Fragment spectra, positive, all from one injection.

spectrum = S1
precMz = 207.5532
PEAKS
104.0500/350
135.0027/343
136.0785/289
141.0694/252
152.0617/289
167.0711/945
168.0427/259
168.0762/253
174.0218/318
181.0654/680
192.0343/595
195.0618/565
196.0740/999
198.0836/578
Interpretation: No confident match or formula. Retention time: 3.5 min.

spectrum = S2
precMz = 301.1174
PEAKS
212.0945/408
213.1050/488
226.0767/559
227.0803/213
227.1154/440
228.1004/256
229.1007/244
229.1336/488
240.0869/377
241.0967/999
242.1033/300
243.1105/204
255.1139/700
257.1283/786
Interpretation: C16H17N2O4+; most likely C16H16N2O4 as [M+H]+. No structure assigned. Confidence 0.82. Retention time: 3.7 min.
Peaks: 228.1004 = C14H14NO2+ (C2H3NO2 lost) | 229.1336 = C14H17N2O+ (C2O3 lost) | 241.0967 = C14H13N2O2+ (C2H4O2 lost) | 243.1105 = C14H15N2O2+ (C2H2O2 lost) | 255.1139 = C15H15N2O2+ (CH2O2 lost) | 257.1283 = C15H17N2O2+ (CO2 lost)
Structure candidates for C16H16N2O4 [M+H]+, most likely first: C=CC1=C(C)C(=CC2=NC(=O)C(CCC(=O)O)=C2C)NC1=O (24%) | CCC1(O)C(=O)OCc2c1cc1n(c2=O)CC2=CCCN=C21 (7%) | CCC1=C2Cn3c(cc4c(c3=O)COC(=O)C4O)C2=NCC1 (7%) | something else (62%)

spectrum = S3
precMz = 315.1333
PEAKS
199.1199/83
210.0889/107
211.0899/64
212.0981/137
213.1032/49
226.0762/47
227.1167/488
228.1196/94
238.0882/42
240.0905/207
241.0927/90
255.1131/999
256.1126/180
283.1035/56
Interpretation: C17H19N2O4+; most likely C17H18N2O4 as [M+H]+. No structure assigned. Confidence 0.79. Retention time: 3.9 min.
Peaks: 227.1167 = C14H15N2O+ (C3H4O3 lost) | 238.0882 = C15H12NO2+ (C2H7NO2 lost) | 255.1131 = C15H15N2O2+ (C2H4O2 lost)

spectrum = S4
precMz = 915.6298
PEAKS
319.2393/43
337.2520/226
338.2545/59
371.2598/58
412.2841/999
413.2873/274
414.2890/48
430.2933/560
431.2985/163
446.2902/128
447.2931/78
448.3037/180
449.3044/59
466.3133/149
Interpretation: Best ion formula, uncertain: C52H87N2O11+. Another ion of the same compound would help confirm this. Confidence 0.57. Retention time: 4.7 min.
Peaks: 337.2520 = C24H33O+ | 412.2841 = C26H38NO3+ | 430.2933 = C26H40NO4+ | 446.2902 = C26H40NO5+ | 448.3037 = C26H42NO5+

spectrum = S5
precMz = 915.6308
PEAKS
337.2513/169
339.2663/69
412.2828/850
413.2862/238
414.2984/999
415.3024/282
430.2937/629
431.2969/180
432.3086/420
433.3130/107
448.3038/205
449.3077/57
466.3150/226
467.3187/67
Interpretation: Best ion formula, uncertain: C52H92KO10+. Another ion of the same compound would help confirm this. Confidence 0.80. Retention time: 4.8 min.

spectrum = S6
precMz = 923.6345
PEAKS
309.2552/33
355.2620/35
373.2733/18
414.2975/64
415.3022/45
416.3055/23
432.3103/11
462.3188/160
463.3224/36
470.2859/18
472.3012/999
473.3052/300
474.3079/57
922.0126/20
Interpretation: C54H87N2O10+; most likely C27H43NO5 as [2M+H]+. No structure assigned. Another ion of the same compound would help confirm this. Confidence 0.73. Retention time: 5.3 min.
Peaks: 414.2975 = C26H40NO3+

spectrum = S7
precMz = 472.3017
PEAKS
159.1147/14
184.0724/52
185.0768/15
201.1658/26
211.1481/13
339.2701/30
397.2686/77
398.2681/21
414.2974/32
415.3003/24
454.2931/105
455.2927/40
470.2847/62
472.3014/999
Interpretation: Neutral losses: H2O to 454.2931, C2H5NO2 to 397.2686. Retention time: 5.3 min.

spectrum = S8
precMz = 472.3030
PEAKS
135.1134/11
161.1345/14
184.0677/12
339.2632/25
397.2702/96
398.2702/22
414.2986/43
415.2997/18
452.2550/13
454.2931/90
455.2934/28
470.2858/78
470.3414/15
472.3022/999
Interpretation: Tentatively glycodeoxycholic acid, CC(CCC(=O)NCC(=O)O)C1CCC2C3CCC4CC(O)CCC4(C)C3CC(O)C12C or a related isomer (C26H43NO5, [M+Na]+). Confidence 0.70. Retention time: 5.4 min.
Peaks: 339.2632 = C22H36NaO+ (C4H7NO4 lost) | 397.2702 = C24H38NaO3+ (C2H5NO2 lost) | 398.2702 = C25H36NO3+ (CH7NaO2 lost) | 454.2931 = C26H41NNaO4+ (H2O lost) | 472.3022 = C26H43NNaO5+ precursor
Structure candidates for C26H43NO5 [M+Na]+, most likely first: glycodeoxycholic acid, CC(CCC(=O)NCC(=O)O)C1CCC2C3CCC4CC(O)CCC4(C)C3CC(O)C12C (28%) | Glycoursodeoxycholic acid, CC(CCC(=O)NCC(=O)O)C1CCC2C3C(O)CC4CC(O)CCC4(C)C3CCC12C (6%) | Glycohyodeoxycholic acid, CC(CCC(=O)NCC(=O)O)C1CCC2C3CC(O)C4CC(O)CCC4(C)C3CCC12C (3%) | something else (63%)

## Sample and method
Source given for the study: animalia
Instrument: maXis
Preparation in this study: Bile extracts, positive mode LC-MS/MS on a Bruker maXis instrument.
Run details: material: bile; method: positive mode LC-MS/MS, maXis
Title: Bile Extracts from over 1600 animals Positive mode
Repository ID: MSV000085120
